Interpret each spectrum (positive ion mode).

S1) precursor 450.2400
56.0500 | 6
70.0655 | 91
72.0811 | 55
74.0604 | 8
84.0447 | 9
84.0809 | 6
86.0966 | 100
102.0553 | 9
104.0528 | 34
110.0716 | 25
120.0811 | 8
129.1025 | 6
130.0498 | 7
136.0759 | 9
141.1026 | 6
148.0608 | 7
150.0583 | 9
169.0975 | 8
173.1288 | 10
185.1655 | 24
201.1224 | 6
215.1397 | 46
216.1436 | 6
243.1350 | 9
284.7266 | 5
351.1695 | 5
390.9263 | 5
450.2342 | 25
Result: Low-mass fragments fit 173.1288 C8H17N2O2+, 169.0975 C8H13N2O2+, 148.0608 C5H10NO4+, 141.1026 C7H13N2O+, 136.0759 C8H10NO+, 130.0498 C5H8NO3+, 120.0811 C8H10N+, 110.0716 C5H8N3+, 102.0553 C4H8NO2+, 86.0966 C5H12N+, 84.0809 C5H10N+, 84.0447 C4H6NO+, 74.0604 C3H8NO+, 72.0811 C4H10N+, 70.0655 C4H8N+, 56.0500 C3H6N+. Elutes at 110 s.

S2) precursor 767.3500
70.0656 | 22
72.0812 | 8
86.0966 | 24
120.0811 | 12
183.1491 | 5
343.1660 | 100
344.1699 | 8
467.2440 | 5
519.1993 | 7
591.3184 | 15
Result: Mass differences fit C6H8O6 to 591.3184. Low-mass fragments fit 120.0811 C8H10N+, 86.0966 C5H12N+, 72.0812 C4H10N+, 70.0656 C4H8N+. Elutes at 224 s.

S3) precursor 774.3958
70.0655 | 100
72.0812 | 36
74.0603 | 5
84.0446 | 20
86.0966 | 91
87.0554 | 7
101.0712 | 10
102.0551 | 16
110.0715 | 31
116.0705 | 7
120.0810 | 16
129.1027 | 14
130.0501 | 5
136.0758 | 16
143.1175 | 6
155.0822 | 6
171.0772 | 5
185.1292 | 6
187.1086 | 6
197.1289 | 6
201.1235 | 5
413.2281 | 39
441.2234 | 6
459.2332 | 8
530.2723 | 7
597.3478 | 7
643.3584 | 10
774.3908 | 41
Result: Low-mass fragments fit 136.0758 C8H10NO+, 130.0501 C5H8NO3+, 120.0810 C8H10N+, 116.0705 C5H10NO2+, 110.0715 C5H8N3+, 102.0551 C4H8NO2+, 101.0712 C4H9N2O+, 87.0554 C3H7N2O+, 86.0966 C5H12N+, 84.0446 C4H6NO+, 74.0603 C3H8NO+, 72.0812 C4H10N+, 70.0655 C4H8N+. Elutes at 185 s.

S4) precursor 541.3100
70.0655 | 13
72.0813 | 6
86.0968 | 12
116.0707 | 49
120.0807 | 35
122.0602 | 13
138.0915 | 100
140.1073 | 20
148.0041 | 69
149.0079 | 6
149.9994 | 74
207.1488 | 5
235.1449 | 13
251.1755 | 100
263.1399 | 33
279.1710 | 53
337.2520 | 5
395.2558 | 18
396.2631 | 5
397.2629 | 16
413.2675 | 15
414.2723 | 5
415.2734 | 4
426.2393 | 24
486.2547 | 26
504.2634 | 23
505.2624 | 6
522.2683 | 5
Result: Low-mass fragments fit 140.1073 C8H14NO+, 138.0915 C8H12NO+, 122.0602 C7H8NO+, 120.0807 C8H10N+, 116.0707 C5H10NO2+, 86.0968 C5H12N+, 72.0813 C4H10N+, 70.0655 C4H8N+. Elutes at 259 s.

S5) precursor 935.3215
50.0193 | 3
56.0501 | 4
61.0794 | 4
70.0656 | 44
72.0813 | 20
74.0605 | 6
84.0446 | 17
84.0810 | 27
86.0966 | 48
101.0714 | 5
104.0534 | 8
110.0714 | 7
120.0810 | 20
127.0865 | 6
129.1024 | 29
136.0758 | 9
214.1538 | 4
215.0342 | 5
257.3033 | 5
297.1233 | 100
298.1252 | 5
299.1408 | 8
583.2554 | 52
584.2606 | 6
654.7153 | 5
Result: Low-mass fragments fit 136.0758 C8H10NO+, 120.0810 C8H10N+, 110.0714 C5H8N3+, 86.0966 C5H12N+, 84.0810 C5H10N+, 84.0446 C4H6NO+, 74.0605 C3H8NO+, 72.0813 C4H10N+, 70.0656 C4H8N+. Elutes at 261 s.

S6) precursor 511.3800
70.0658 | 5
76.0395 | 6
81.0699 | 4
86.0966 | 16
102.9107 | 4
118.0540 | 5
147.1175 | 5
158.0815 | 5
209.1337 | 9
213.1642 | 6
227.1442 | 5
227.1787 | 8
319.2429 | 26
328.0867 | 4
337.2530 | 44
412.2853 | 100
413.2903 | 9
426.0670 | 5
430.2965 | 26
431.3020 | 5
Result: Low-mass fragments fit 158.0815 C7H12NO3+, 86.0966 C5H12N+, 76.0395 C2H6NO2+, 70.0658 C4H8N+. Elutes at 267 s.

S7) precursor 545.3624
86.0969 | 5 [C5H12N+]
95.0857 | 4
107.0860 | 4 [C8H11+]
126.0222 | 31 [C2H8NO3S+]
147.1183 | 3
149.1327 | 3
161.1331 | 4 [C12H17+]
208.0644 | 7 [C7H14NO4S+]
229.1585 | 3
321.2589 | 11
337.2549 | 3
339.2697 | 15
349.9355 | 3
350.1359 | 3
464.2838 | 100 [C26H42NO4S+ (C2H11NO2 lost)]
465.2878 | 13
482.2872 | 4
Result: C28H53N2O6S+; most likely C28H49NO6S as [M+NH4]+. No structure assigned. Likely class: Steroids and steroid derivatives. Elutes at 275 s.
Structure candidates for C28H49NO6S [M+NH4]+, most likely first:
CCOC1CCC2(C)C(C1)CC(O)C1C2CCC2(C)C(C(C)CCC(=O)NCCS(=O)(=O)O)CCC12, p=7%
CCOC1CC2CC(O)CCC2(C)C2CCC3(C)C(C(C)CCC(=O)NCCS(=O)(=O)O)CCC3C12, p=6%
CCOS(=O)(=O)CCNC(=O)CCC(C)C1CCC2C3C(O)CC4CC(O)CCC4(C)C3CCC12C, p=5%
COC1CCC2(C)C(C1)CC(OC)C1C2CCC2(C)C(C(C)CCC(=O)NCCS(=O)(=O)O)CCC12, p=3%
other, p=79%

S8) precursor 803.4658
70.0655 | 82 [C4H8N+]
72.0811 | 29 [C4H10N+]
86.0966 | 76 [C5H12N+]
120.0809 | 100 [C8H10N+]
143.1181 | 31 [C7H15N2O+]
157.0973 | 20 [C7H13N2O2+]
167.0817 | 70 [C8H11N2O2+]
171.1130 | 32 [C8H15N2O2+]
173.1289 | 8 [C8H17N2O2+]
185.0923 | 74 [C8H13N2O3+]
185.1652 | 11 [C10H21N2O+]
189.1234 | 11 [C8H17N2O3+]
213.1600 | 8 [C11H21N2O2+]
217.1341 | 11 [C13H17N2O+]
245.1287 | 11 [C14H17N2O2+]
252.1712 | 8 [C13H22N3O2+]
270.1813 | 15 [C13H24N3O3+]
273.1596 | 7 [C16H21N2O2+]
280.1656 | 53 [C14H22N3O3+]
298.1760 | 41 [C14H24N3O4+]
314.1497 | 22 [C17H20N3O3+]
318.1815 | 10 [C17H24N3O3+]
332.1603 | 11 [C17H22N3O4+]
369.2523 | 12 [C19H29N8+]
397.2452 | 22
450.2709 | 7
486.2926 | 23 [C22H40N5O7+]
597.3415 | 8
Result: Ion formula probably C39H63N8O10+. Elutes at 225 s.

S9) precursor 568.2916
70.0655 | 88 [C4H8N+]
72.0811 | 30 [C4H10N+]
84.0446 | 12 [C4H6NO+]
84.0810 | 17 [C5H10N+]
86.0966 | 69 [C5H12N+]
101.0713 | 7 [C4H9N2O+]
102.0550 | 6 [C4H8NO2+]
110.0714 | 56 [C5H8N3+]
116.0710 | 8 [C5H10NO2+]
120.0810 | 22 [C8H10N+]
129.1022 | 16
136.0760 | 8 [C8H10NO+]
155.0818 | 8 [C7H11N2O2+]
159.0915 | 8 [C10H11N2+]
162.1030 | 9 [C9H12N3+]
166.0614 | 25 [C7H8N3O2+]
181.1088 | 7 [C8H13N4O+]
183.1497 | 7 [C10H19N2O+]
201.1236 | 6 [C9H17N2O3+]
207.1245 | 11 [C10H15N4O+]
209.1045 | 15
211.1444 | 6 [C11H19N2O2+]
226.1193 | 6 [C10H16N3O3+]
229.1558 | 5 [C11H21N2O3+]
235.1193 | 100 [C11H15N4O2+]
306.1557 | 19 [C14H20N5O3+]
419.2415 | 6
568.2885 | 11 [C25H42N7O6S+ precursor]
Result: Ion formula probably C25H42N7O6S+. Elutes at 183 s.
Structure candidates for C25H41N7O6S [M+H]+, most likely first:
CCC(C)C(NC(=O)C(C)NC(=O)C(Cc1cnc[nH]1)NC(=O)C1CCCN1)C(=O)NC(CCSC)C(=O)O (in silico), p=9%
CSCCC(NC(=O)C(CC(C)C)NC(=O)C(C)NC(=O)C(Cc1cnc[nH]1)NC(=O)C1CCCN1)C(=O)O (in silico), p=3%
other, p=88%

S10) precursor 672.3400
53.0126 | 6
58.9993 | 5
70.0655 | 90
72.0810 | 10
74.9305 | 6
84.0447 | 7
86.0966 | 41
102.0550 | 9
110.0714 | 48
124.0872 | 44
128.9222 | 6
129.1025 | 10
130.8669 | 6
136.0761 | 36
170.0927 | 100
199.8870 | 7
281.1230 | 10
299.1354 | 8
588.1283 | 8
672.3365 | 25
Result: Low-mass fragments fit 170.0927 C7H12N3O2+, 136.0761 C8H10NO+, 124.0872 C6H10N3+, 110.0714 C5H8N3+, 102.0550 C4H8NO2+, 86.0966 C5H12N+, 84.0447 C4H6NO+, 72.0810 C4H10N+, 70.0655 C4H8N+. Elutes at 122 s.

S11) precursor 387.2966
60.0450 | 3
70.0655 | 46 [C4H8N+]
72.0811 | 48 [C4H10N+]
74.0604 | 8 [C3H8NO+]
84.0445 | 12 [C4H6NO+]
84.0810 | 100 [C5H10N+]
86.0966 | 50 [C5H12N+]
102.0551 | 4 [C4H8NO2+]
110.0713 | 9 [C5H8N3+]
116.0712 | 14 [C5H10NO2+]
118.0861 | 3
120.0810 | 4
129.1023 | 18
129.1388 | 10 [C7H17N2+]
136.0756 | 4
143.1184 | 3
147.1129 | 4 [C6H15N2O2+]
171.1496 | 13 [C9H19N2O+]
175.1190 | 8 [C6H15N4O2+]
183.1496 | 14 [C10H19N2O+]
185.1656 | 4
189.1235 | 10 [C8H17N2O3+]
225.1211 | 4
228.2065 | 3
256.2026 | 7 [C13H26N3O2+]
272.1703 | 9
274.2121 | 7 [C13H28N3O3+]
387.2991 | 55 [C19H39N4O4+ precursor]
Result: C19H39N4O4+; most likely C19H38N4O4 as [M+H]+. No structure assigned. Elutes at 117 s.
Structure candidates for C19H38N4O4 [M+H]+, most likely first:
CCC(C)C(NC(=O)C(NC(=O)C(N)CCCCN(C)C)C(C)C)C(=O)O (in silico), p=5%
CC(C)CC(NC(=O)C(NC(=O)C(N)CCCCN(C)C)C(C)C)C(=O)O (in silico), p=5%
other, p=90%

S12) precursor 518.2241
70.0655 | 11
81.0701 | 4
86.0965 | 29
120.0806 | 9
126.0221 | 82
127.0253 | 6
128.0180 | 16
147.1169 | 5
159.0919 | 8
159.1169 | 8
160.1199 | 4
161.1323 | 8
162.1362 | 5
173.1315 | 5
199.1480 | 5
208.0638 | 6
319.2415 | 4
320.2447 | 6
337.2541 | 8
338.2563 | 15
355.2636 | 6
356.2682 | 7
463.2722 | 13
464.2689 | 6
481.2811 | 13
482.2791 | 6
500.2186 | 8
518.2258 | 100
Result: Low-mass fragments fit 161.1323 C12H17+, 159.1169 C12H15+, 159.0919 C10H11N2+, 147.1169 C11H15+, 120.0806 C8H10N+, 86.0965 C5H12N+, 70.0655 C4H8N+. Elutes at 219 s.

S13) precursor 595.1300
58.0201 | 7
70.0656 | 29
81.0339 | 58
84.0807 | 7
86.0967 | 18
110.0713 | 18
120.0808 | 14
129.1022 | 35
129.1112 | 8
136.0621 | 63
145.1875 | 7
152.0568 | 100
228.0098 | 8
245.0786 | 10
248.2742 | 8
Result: Low-mass fragments fit 136.0621 C5H6N5+, 120.0808 C8H10N+, 110.0713 C5H8N3+, 86.0967 C5H12N+, 84.0807 C5H10N+, 81.0339 C5H5O+, 70.0656 C4H8N+. Elutes at 112 s.

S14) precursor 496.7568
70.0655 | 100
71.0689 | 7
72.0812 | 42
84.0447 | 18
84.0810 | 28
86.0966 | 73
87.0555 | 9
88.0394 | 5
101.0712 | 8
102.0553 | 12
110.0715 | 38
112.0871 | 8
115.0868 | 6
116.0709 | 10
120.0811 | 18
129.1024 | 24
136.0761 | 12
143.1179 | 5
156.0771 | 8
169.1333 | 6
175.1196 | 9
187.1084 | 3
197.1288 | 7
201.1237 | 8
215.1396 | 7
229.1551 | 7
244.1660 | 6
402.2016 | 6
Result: Low-mass fragments fit 156.0771 C6H10N3O2+, 143.1179 C7H15N2O+, 136.0761 C8H10NO+, 120.0811 C8H10N+, 116.0709 C5H10NO2+, 115.0868 C5H11N2O+, 112.0871 C5H10N3+, 110.0715 C5H8N3+, 102.0553 C4H8NO2+, 101.0712 C4H9N2O+, 88.0394 C3H6NO2+, 87.0555 C3H7N2O+, 86.0966 C5H12N+, 84.0810 C5H10N+, 84.0447 C4H6NO+, 72.0812 C4H10N+, 70.0655 C4H8N+. Elutes at 147 s.

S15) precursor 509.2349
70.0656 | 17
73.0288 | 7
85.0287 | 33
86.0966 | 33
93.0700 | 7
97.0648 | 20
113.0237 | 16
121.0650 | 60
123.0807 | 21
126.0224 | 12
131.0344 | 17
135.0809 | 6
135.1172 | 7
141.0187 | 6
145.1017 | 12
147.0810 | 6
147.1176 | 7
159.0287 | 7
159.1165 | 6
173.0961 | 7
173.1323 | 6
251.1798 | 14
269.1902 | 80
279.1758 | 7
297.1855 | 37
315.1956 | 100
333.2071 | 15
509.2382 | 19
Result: Tentative formulas, best first: C21H37N2O12+, score 0.60. If C21H37N2O12+: main product ions: 333.2071 C20H29O4+, 315.1956 C20H27O3+, 297.1855 C20H25O2+, 279.1758 C20H23O+, 269.1902 C19H25O+, 251.1798 C19H23+, 173.1323 C13H17+, 173.0961 C12H13O+, 159.1165 C12H15+, 159.0287 C6H7O5+, 147.1176 C11H15+, 147.0810 C10H11O+, 145.1017 C11H13+, 141.0187 C6H5O4+, 135.1172 C10H15+, 135.0809 C9H11O+, 131.0344 C5H7O4+, 123.0807 C8H11O+, 121.0650 C8H9O+, 113.0237 C5H5O3+, 97.0648 C6H9O+, 93.0700 C7H9+, 86.0966 C5H12N+, 85.0287 C4H5O2+, 73.0288 C3H5O2+, 70.0656 C4H8N+. Elutes at 235 s.

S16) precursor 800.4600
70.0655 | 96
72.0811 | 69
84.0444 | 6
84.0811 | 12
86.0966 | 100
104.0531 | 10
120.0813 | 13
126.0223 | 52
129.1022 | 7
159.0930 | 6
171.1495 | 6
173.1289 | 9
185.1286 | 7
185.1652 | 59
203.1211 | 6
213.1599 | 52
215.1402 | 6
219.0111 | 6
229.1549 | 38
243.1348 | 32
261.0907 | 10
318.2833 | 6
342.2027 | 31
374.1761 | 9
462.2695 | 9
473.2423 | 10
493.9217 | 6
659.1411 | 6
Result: Low-mass fragments fit 173.1289 C8H17N2O2+, 171.1495 C9H19N2O+, 120.0813 C8H10N+, 86.0966 C5H12N+, 84.0811 C5H10N+, 84.0444 C4H6NO+, 72.0811 C4H10N+, 70.0655 C4H8N+. Elutes at 228 s.

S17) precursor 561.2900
70.0655 | 61 [C4H8N+]
72.0812 | 54 [C4H10N+]
74.0603 | 7 [C3H8NO+]
84.0446 | 18 [C4H6NO+]
84.0810 | 25 [C5H10N+]
86.0966 | 100 [C5H12N+]
87.0555 | 8 [C3H7N2O+]
88.0395 | 7 [C3H6NO2+]
101.0713 | 10 [C4H9N2O+]
102.0551 | 13 [C4H8NO2+]
110.0716 | 23 [C5H8N3+]
120.0658 | 7 [C4H10NO3+]
129.1023 | 29
136.0759 | 8 [C8H10NO+]
173.1288 | 14 [C8H17N2O2+]
183.1134 | 10 [C9H15N2O2+]
185.1652 | 17 [C10H21N2O+]
201.1236 | 23 [C9H17N2O3+]
213.1237 | 8 [C10H17N2O3+]
213.1594 | 12 [C11H21N2O2+]
215.1396 | 9 [C10H19N2O3+]
216.0989 | 7 [C8H14N3O4+]
217.0824 | 10 [C8H13N2O5+]
229.1190 | 11 [C10H17N2O4+]
243.1343 | 8 [C11H19N2O4+]
245.0772 | 14 [C9H13N2O6+]
310.1759 | 10 [C15H24N3O4+]
342.2030 | 7 [C16H28N3O5+]
Result: Ion formula probably C28H41N4O8+. Another ion of the same compound would help confirm this. Elutes at 145 s.

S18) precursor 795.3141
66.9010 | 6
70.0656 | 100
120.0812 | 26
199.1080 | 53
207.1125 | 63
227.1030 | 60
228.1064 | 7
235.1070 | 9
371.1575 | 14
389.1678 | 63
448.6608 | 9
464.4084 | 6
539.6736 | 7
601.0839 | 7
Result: Low-mass fragments fit 120.0812 C8H10N+, 70.0656 C4H8N+. Elutes at 126 s.

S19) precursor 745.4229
70.0655 | 24 [C4H8N+]
72.0812 | 9 [C4H10N+]
84.0812 | 4
86.0966 | 100 [C5H12N+]
110.0716 | 3
120.0808 | 4
129.1021 | 3
130.0654 | 12 [C9H8N+]
141.1021 | 8 [C7H13N2O+]
144.0813 | 8 [C10H10N+]
159.0918 | 32 [C10H11N2+]
170.0601 | 9 [C11H8NO+]
173.1290 | 10 [C8H17N2O2+]
184.0725 | 3
187.0869 | 13 [C11H11N2O+]
200.1431 | 13 [C14H18N+]
201.1238 | 7 [C9H17N2O3+]
202.0826 | 7 [C7H12N3O4+]
227.1546 | 8 [C15H19N2+]
245.1871 | 6 [C12H25N2O3+]
255.1497 | 22 [C16H19N2O+]
269.1612 | 11 [C12H21N4O3+]
272.1760 | 37 [C16H22N3O+]
287.1711 | 8 [C12H23N4O4+]
297.1561 | 19
300.1716 | 12 [C17H22N3O2+]
315.1663 | 10
483.2358 | 4
Result: Ion formula probably C36H57N8O9+. Elutes at 226 s.

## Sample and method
Organism or sample type: Mus musculus
Acquired on: Q Exactive
Material: jejunum
Method: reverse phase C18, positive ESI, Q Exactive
Extract: methanol-water (1:1)
Title: ABX 3D Mouse Plates 1-16
Tags: 3DMouse
